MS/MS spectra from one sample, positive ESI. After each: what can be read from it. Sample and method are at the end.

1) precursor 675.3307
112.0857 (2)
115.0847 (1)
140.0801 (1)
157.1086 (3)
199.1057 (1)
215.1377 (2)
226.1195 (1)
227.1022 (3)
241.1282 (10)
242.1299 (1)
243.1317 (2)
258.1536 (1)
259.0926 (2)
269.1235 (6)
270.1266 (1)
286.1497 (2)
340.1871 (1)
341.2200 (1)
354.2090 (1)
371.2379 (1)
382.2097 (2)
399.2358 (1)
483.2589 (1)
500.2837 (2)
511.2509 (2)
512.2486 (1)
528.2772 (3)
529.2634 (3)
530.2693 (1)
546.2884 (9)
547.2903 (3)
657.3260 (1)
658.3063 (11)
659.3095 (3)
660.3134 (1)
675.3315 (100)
Losses from the precursor: C5H7NO3 to 546.2884. Fragments with one fitting formula: 140.0801 C6H10N3O+, 112.0857 C5H10N3+. Candidate ion formulas, none certain: C32H47N6O10+ (score 0.08, explains 100%). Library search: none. Observed at 2.1 min.

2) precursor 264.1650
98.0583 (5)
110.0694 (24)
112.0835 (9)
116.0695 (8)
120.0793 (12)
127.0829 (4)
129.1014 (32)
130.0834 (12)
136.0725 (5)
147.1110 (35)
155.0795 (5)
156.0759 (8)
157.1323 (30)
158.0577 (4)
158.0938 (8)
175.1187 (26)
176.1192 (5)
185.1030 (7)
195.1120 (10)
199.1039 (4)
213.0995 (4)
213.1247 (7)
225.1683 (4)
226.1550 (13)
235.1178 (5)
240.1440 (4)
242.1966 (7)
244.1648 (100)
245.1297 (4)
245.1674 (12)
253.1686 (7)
Fragments with one fitting formula: 157.1323 C8H17N2O+, 147.1110 C6H15N2O2+, 129.1014 C6H13N2O+. Formula: undetermined. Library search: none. Observed at 2.1 min.

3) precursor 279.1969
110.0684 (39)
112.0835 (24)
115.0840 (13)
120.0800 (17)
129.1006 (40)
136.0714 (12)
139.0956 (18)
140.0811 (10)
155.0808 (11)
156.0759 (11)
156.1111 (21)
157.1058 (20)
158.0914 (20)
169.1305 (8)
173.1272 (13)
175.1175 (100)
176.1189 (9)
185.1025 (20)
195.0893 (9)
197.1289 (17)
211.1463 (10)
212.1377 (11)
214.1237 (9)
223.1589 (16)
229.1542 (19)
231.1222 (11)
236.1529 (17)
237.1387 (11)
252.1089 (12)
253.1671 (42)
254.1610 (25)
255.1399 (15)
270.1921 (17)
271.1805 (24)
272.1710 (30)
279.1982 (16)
Formula: undetermined. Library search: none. Observed at 2.1 min.

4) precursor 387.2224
110.0699 (13) C5H8N3+
127.0855 (7) C6H11N2O+
129.0995 (7)
155.0805 (5) C7H11N2O2+
169.1338 (5)
173.1261 (39) C8H17N2O2+
174.1295 (4)
187.1060 (100) C8H15N2O3+
188.1106 (8)
212.1023 (5)
231.1233 (9)
Best ion formula, uncertain: C17H31N4O6+. Confidence 0.56. Observed at 2.1 min.

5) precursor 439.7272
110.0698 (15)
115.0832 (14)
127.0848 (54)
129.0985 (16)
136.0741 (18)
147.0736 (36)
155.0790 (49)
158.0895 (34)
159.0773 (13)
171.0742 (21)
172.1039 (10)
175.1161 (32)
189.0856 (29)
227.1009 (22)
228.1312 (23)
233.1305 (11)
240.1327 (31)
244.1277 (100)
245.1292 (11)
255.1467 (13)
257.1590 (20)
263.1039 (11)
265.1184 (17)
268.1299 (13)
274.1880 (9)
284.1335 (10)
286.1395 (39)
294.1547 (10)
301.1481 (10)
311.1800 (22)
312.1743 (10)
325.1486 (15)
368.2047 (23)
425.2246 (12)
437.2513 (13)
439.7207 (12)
Fragments with one fitting formula: 171.0742 C7H11N2O3+, 110.0698 C5H8N3+. Formula: undetermined. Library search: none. Observed at 2.0 min.

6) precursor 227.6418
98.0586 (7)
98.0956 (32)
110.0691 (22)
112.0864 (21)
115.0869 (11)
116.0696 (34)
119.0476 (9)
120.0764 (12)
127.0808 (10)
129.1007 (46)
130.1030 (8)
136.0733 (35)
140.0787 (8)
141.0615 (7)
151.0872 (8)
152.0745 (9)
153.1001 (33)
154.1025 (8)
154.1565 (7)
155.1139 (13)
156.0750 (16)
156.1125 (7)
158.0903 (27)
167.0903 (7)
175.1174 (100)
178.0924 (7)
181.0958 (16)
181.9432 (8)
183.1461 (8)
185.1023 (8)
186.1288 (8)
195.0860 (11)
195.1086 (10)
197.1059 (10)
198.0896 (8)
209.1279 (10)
Formula: undetermined. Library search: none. Observed at 2.0 min.

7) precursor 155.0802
98.0588 (7) C5H8NO+ loss of C2H3NO
99.0901 (8) C5H11N2+ loss of C2O2
110.0586 (4) C6H8NO+ loss of CH3NO
113.0340 (2) C4H5N2O2+ loss of C3H6
114.0405 (3)
127.0851 (40) C6H11N2O+ loss of CO
128.0878 (4)
153.0651 (6)
155.0805 (100) precursor
Likely Cyclo-prolylglycine, O=C1NCC(=O)N2CCCC12 or a close isomer (C7H10N2O2, [M+H]+). Confidence 0.87. Observed at 2.1 min.
Possible structures for C7H10N2O2 [M+H]+ (probability): Cyclo-prolylglycine, O=C1NCC(=O)N2CCCC12 0.87; 1-prop-2-enylpiperazine-2,5-dione, C=CCN1CC(=O)NCC1=O 0.04; none of these 0.09

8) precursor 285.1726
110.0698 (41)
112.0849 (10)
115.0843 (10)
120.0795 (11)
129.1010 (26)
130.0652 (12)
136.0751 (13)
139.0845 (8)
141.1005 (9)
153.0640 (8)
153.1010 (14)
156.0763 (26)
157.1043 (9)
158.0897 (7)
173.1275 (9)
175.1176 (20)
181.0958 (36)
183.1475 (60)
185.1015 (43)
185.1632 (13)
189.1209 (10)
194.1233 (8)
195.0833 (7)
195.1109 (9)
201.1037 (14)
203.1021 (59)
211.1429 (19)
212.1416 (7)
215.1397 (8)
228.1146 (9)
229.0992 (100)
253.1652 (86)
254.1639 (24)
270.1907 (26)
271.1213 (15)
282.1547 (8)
Fragments with one fitting formula: 136.0751 C8H10NO+, 120.0795 C8H10N+, 110.0698 C5H8N3+. Possible markers: 110.0698 (histidine immonium). Formula: undetermined. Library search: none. Observed at 2.0 min.

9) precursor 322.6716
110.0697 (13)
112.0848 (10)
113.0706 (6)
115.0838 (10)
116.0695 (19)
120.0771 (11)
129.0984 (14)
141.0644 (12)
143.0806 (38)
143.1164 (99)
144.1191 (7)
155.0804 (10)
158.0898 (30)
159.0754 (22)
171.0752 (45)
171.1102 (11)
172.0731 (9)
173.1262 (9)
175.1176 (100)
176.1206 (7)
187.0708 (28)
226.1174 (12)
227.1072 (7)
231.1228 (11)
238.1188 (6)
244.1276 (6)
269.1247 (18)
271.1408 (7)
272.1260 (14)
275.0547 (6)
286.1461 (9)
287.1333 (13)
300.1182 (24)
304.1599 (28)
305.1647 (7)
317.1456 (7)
Fragments with one fitting formula: 116.0695 C5H10NO2+, 113.0706 C5H9N2O+, 110.0697 C5H8N3+. Formula: undetermined. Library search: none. Observed at 2.2 min.

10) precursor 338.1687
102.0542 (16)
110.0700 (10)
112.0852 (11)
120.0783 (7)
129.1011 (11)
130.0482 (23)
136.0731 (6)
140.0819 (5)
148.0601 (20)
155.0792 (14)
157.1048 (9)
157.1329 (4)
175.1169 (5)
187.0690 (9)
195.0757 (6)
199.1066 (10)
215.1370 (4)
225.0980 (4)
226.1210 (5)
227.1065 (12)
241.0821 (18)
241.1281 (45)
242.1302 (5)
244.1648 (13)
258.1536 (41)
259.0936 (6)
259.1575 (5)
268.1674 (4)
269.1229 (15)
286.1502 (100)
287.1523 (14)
Fragments with one fitting formula: 130.0482 C5H8NO3+, 112.0852 C5H10N3+, 110.0700 C5H8N3+, 102.0542 C4H8NO2+. Formula: undetermined. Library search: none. Observed at 2.2 min.

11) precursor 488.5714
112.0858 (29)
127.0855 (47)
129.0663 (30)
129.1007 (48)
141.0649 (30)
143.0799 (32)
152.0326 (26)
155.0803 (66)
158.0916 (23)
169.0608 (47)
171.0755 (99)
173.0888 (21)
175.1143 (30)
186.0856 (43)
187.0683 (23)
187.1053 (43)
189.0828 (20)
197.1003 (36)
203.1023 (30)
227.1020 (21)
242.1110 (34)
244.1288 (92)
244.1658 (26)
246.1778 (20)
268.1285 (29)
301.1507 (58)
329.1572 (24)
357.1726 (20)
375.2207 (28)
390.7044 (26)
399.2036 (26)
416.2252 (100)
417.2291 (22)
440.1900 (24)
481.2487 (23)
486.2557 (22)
Fragments with one fitting formula: 155.0803 C7H11N2O2+, 143.0799 C6H11N2O2+, 141.0649 C6H9N2O2+, 112.0858 C5H10N3+. Formula: undetermined. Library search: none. Observed at 2.1 min.

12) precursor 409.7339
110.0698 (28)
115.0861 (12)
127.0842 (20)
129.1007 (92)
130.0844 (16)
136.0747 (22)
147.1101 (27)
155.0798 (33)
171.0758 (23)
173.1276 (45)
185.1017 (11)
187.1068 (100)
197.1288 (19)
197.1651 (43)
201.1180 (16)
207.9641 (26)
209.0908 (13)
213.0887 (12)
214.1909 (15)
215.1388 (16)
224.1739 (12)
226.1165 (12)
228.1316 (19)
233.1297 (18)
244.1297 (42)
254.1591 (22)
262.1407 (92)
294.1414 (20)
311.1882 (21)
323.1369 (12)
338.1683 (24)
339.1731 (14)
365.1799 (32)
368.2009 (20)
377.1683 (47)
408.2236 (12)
Fragments with one fitting formula: 136.0747 C8H10NO+, 115.0861 C5H11N2O+, 110.0698 C5H8N3+. Possible markers: 136.0747 (tyrosine immonium), 110.0698 (histidine immonium). Formula: undetermined. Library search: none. Observed at 2.1 min.

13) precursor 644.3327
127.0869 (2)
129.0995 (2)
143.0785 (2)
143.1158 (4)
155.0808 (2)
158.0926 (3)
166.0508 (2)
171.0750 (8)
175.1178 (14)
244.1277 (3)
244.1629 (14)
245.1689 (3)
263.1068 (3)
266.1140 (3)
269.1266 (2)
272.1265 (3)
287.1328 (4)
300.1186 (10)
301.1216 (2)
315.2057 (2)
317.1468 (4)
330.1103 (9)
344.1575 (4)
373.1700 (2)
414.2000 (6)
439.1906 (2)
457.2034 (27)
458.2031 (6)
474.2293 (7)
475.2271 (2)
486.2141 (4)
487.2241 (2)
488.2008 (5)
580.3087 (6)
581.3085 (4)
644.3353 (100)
Fragments with one fitting formula: 171.0750 C7H11N2O3+. Formula: undetermined. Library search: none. Observed at 2.2 min.

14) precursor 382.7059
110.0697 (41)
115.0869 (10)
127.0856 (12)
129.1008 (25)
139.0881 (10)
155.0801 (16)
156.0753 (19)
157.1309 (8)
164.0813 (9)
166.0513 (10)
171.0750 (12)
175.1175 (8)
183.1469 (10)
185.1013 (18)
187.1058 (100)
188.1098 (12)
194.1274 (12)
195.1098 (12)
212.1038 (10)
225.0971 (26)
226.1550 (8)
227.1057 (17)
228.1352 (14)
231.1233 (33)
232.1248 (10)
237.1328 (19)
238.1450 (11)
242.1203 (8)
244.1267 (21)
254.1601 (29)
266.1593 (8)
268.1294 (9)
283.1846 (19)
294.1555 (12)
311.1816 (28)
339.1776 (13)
Fragments with one fitting formula: 171.0750 C7H11N2O3+, 156.0753 C6H10N3O2+, 127.0856 C6H11N2O+, 110.0697 C5H8N3+. Possible markers: 110.0697 (histidine immonium). Formula: undetermined. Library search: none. Observed at 2.0 min.

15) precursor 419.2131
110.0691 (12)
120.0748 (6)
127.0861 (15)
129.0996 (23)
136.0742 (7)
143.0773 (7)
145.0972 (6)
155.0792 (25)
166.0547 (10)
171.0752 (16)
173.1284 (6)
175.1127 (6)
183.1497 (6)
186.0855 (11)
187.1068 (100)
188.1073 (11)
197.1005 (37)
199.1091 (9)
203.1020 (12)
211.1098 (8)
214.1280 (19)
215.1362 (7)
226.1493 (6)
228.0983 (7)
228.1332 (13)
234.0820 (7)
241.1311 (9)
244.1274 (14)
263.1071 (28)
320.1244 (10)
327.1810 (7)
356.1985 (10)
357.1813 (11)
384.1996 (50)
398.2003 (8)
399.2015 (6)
Fragments with one fitting formula: 127.0861 C6H11N2O+. Formula: undetermined. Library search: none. Observed at 2.0 min.

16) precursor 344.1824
102.0530 (21)
110.0695 (15) C5H8N3+
116.0697 (76) C5H10NO2+
120.0812 (9)
127.0846 (44) C6H11N2O+
129.0995 (12)
136.0710 (7) C3H10N3O3+
140.0786 (6)
143.0788 (5)
143.1162 (6) C7H15N2O+
144.0796 (6) C10H10N+
155.0804 (50) C7H11N2O2+
156.0802 (10) C11H10N+
156.0979 (8)
158.0914 (7) C6H12N3O2+
171.0750 (6) C7H11N2O3+
173.1263 (9) C8H17N2O2+
175.1170 (10)
181.0975 (20)
183.1118 (9) C9H15N2O2+
183.1474 (13) C10H19N2O+
187.1071 (100) C8H15N2O3+
187.1440 (6)
188.1069 (9)
197.1022 (7)
201.1226 (70) C9H17N2O3+
202.1250 (8)
209.0883 (12)
213.0840 (6) C9H13N2O4+
227.1012 (73) C10H15N2O4+
228.1022 (9)
229.1161 (14) C10H17N2O4+
230.1135 (24)
231.1224 (6)
244.1295 (48)
245.1284 (10)
Best ion formula, uncertain: C15H26N3O6+. Confidence 0.87. Observed at 2.1 min.

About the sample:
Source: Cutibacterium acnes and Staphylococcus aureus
MS platform: maXis
Study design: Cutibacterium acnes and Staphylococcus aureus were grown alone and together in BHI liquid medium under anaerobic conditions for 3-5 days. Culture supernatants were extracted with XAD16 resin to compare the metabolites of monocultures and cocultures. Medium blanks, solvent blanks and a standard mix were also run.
Sample metadata: strain: KPA171202 and JE2; treatment: coculture; method: C18 reversed phase, ESI positive, maXis Q-TOF; setting: anaerobic culture; medium: BHI liquid medium; material: culture supernatant XAD16 extract
Title: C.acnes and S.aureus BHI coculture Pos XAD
